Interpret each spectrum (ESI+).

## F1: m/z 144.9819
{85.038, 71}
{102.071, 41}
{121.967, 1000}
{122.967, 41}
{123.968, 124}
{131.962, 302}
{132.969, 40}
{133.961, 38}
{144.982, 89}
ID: Likely inorganic or metal-containing ion. Retention time: 9.7 min.

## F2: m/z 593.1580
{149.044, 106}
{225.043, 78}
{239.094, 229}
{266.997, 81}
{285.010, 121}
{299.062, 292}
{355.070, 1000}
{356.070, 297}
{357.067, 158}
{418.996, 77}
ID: Likely siloxane background ion. Retention time: 9.5 min.

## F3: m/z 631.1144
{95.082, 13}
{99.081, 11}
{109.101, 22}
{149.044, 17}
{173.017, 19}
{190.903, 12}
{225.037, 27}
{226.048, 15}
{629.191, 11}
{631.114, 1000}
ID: Fragments with one fitting formula: 109.101 C8H13+, 99.081 C6H11O+. Formula: undetermined. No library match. Retention time: 9.4 min.

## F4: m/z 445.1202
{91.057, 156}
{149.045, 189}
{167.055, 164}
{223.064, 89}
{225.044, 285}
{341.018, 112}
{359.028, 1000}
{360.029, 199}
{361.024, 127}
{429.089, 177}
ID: Likely siloxane background ion. A better scan would help confirm this. Retention time: 9.1 min.

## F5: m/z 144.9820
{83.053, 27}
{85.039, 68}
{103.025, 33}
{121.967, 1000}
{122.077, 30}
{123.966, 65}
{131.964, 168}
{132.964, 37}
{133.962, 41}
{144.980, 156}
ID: Likely inorganic or metal-containing ion. Retention time: 9.7 min.

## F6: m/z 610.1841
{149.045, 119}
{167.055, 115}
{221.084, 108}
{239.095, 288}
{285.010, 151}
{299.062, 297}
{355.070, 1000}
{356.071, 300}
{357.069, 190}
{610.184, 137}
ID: Likely siloxane background ion. Retention time: 9.4 min.

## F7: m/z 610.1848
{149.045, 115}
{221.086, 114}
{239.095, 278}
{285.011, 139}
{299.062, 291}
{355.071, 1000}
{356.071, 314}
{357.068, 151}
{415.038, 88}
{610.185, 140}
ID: Likely siloxane background ion. Retention time: 9.4 min.

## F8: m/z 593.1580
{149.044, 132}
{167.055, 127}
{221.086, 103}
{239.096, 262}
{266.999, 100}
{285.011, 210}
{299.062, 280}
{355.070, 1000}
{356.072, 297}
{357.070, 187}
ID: Likely siloxane background ion. Retention time: 9.4 min.

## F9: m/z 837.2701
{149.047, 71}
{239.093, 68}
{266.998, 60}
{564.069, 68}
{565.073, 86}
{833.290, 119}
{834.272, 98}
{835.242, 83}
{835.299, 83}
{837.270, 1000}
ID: Likely siloxane background ion. A better scan would help confirm this. Retention time: 9.4 min.

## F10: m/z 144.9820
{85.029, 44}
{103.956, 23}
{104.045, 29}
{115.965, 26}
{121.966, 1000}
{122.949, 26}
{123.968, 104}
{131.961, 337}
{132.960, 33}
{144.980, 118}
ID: Likely inorganic or metal-containing ion. Retention time: 9.2 min.

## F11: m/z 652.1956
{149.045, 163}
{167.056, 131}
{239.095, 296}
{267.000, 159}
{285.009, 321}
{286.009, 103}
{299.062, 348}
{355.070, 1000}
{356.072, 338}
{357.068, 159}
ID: Likely siloxane background ion. Retention time: 9.4 min.

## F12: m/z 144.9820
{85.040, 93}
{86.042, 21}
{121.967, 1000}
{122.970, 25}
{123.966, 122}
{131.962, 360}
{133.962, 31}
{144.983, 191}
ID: Likely inorganic or metal-containing ion. Retention time: 9.6 min.

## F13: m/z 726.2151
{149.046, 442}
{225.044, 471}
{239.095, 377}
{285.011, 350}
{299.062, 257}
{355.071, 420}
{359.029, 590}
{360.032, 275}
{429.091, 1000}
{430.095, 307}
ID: Likely siloxane background ion. Retention time: 9.8 min.

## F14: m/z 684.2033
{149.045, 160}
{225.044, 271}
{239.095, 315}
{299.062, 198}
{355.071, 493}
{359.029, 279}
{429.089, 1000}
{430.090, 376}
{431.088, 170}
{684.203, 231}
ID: Likely siloxane background ion. A better scan would help confirm this. Retention time: 9.8 min.

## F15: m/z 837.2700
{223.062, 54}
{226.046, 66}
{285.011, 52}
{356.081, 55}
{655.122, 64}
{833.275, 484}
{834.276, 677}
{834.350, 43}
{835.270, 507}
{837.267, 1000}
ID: Likely siloxane background ion. A better scan would help confirm this. Retention time: 9.4 min.

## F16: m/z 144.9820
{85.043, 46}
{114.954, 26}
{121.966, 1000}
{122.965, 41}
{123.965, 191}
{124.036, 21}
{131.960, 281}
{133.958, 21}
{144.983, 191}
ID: Likely inorganic or metal-containing ion. Retention time: 9.7 min.

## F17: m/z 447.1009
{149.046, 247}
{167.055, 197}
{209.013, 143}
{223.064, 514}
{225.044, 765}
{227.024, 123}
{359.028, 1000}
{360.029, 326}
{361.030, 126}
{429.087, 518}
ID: Likely siloxane background ion. Retention time: 9.5 min.

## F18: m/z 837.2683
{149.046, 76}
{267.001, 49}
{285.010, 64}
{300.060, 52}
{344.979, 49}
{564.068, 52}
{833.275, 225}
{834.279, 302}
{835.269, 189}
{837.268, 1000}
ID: Likely siloxane background ion. A better scan would help confirm this. Retention time: 9.4 min.

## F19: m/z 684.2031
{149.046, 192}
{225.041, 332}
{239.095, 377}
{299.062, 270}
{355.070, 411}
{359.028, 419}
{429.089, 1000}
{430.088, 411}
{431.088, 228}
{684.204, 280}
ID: Likely siloxane background ion. A better scan would help confirm this. Retention time: 9.8 min.

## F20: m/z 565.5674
{281.296, 191} "C18H37N2+"
{282.281, 976}
{283.283, 340}
{299.305, 487} "C18H39N2O+"
{309.327, 309} "C20H41N2+"
{310.311, 1000} "C20H40NO+"
{311.313, 251}
{327.336, 387} "C20H43N2O+"
{415.037, 165}
{565.565, 821} "C36H73N2O2+ precursor"
ID: Likely N-[2-(hexadecanoylamino)ethyl]octadecanamide, CCCCCCCCCCCCCCCCCC(=O)NCCNC(=O)CCCCCCCCCCCCCCC or a close isomer (C36H72N2O2, [M+H]+). Retention time: 9.6 min.
Chance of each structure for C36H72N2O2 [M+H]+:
N-[2-(hexadecanoylamino)ethyl]octadecanamide, CCCCCCCCCCCCCCCCCC(=O)NCCNC(=O)CCCCCCCCCCCCCCC 0.72
other 0.28

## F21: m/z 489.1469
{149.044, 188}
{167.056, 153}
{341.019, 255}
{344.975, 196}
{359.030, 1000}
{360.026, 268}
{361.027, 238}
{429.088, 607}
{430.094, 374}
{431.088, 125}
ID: Likely siloxane background ion. Retention time: 9.2 min.

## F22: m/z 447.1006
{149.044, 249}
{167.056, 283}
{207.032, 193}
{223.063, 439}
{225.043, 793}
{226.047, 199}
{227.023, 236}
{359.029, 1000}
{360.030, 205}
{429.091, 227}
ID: Likely siloxane background ion. Retention time: 9.5 min.

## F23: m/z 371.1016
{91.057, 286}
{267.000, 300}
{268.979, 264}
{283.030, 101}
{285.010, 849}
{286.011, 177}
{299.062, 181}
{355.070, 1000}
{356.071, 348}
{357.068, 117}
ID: Likely siloxane background ion. Retention time: 9.2 min.

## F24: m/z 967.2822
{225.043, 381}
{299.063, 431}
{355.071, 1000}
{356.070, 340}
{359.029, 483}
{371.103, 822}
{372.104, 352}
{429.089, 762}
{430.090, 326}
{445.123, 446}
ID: Likely siloxane background ion. Retention time: 9.3 min.

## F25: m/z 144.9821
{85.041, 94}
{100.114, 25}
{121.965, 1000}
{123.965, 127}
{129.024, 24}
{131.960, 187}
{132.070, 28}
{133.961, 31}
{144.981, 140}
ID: Likely inorganic or metal-containing ion. Retention time: 9.7 min.

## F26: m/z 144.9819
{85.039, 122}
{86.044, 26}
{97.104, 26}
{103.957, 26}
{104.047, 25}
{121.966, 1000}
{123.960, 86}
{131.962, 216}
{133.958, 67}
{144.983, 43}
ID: Likely inorganic or metal-containing ion. Retention time: 9.3 min.

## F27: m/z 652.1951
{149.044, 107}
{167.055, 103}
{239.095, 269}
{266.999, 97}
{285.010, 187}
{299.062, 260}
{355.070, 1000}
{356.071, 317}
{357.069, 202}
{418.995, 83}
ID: Likely siloxane background ion. Retention time: 9.4 min.

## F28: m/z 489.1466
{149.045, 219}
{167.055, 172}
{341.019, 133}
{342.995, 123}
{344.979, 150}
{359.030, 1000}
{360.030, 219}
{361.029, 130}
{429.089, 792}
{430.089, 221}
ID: Likely siloxane background ion. Retention time: 9.2 min.

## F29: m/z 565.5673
{281.295, 214} "C18H37N2+"
{282.279, 683} "C18H36NO+"
{283.282, 192}
{299.305, 374} "C18H39N2O+"
{309.326, 223} "C20H41N2+"
{310.311, 1000} "C20H40NO+"
{311.317, 170}
{327.336, 280} "C20H43N2O+"
{328.340, 61}
{565.569, 613} "C36H73N2O2+ precursor"
ID: Likely N-[2-(hexadecanoylamino)ethyl]octadecanamide, CCCCCCCCCCCCCCCCCC(=O)NCCNC(=O)CCCCCCCCCCCCCCC or a close isomer (C36H72N2O2, [M+H]+). Class: Fatty Acyls. Retention time: 9.6 min.
Chance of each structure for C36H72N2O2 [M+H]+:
N-[2-(hexadecanoylamino)ethyl]octadecanamide, CCCCCCCCCCCCCCCCCC(=O)NCCNC(=O)CCCCCCCCCCCCCCC 0.73
other 0.27

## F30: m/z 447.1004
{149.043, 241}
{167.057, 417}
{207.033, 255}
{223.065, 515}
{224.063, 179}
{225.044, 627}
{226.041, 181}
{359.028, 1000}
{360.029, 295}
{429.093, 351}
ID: Likely siloxane background ion. Retention time: 9.5 min.

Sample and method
Instrument: maXis
Method: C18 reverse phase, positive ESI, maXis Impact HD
Run type: blank
Dataset: HMP cultures full set
